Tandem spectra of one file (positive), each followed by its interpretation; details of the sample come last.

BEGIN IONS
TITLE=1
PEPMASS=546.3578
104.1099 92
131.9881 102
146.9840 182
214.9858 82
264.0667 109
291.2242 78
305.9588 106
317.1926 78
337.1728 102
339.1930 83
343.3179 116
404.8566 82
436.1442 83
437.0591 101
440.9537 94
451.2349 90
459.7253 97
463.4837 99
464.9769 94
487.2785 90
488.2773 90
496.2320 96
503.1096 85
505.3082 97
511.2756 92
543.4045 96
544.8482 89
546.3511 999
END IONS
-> Composition C26H54NNaO7P+; not identified further. This scan alone may not settle the call. Observed at 10.1 min.

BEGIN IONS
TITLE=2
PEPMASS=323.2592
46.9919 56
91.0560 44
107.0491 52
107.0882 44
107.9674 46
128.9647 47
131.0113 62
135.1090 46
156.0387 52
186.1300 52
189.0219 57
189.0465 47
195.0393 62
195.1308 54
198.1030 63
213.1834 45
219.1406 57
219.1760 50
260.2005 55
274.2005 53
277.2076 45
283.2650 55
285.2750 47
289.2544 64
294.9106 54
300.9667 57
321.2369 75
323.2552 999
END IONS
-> Ion formula probably C20H35O3+. This scan alone may not settle the call. Observed at 10.3 min.

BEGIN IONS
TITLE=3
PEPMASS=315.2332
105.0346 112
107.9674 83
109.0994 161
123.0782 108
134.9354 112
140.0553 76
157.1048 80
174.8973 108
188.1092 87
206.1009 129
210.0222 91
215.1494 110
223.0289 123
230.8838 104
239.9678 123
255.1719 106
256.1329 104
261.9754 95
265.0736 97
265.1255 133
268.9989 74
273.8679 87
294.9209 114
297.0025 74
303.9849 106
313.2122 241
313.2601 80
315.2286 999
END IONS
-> Ion formula probably C21H31O2+. Much of the strong signal is not assigned to this ion. Observed at 10.5 min.

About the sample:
Source: Actinomyces meyeri
MS platform: maXis
Material: biofilm extract
Study: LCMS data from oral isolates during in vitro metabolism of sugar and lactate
Tags: oral bacteria
